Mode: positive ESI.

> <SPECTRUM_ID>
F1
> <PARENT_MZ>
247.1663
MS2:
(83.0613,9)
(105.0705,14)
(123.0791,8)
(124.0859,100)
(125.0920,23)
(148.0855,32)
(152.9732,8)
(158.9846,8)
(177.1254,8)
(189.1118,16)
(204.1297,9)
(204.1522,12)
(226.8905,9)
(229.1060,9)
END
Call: Ion formula C12H19N6+; adduct and structure open. A better scan would help confirm this. Retention time: 12.2 min.

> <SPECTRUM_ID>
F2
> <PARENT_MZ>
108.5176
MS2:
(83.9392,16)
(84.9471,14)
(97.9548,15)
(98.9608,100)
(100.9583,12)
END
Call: Likely inorganic or metal-containing ion. Retention time: 12.2 min.

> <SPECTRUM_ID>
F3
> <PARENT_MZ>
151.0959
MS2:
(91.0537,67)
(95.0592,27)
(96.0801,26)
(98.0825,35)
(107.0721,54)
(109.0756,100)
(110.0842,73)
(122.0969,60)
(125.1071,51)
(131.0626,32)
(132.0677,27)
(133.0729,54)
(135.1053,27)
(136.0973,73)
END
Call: Best ion formula, uncertain: C6H15O4+. A better scan would help confirm this. Much of the strong signal is not assigned to this ion. Retention time: 12.2 min.

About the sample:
Species: Homo sapiens
Acquired on: maXis
Method: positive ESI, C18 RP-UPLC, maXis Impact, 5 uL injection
Material: breast milk
Clinical group: healthy
Extract: methanol-water (4:1)
MassIVE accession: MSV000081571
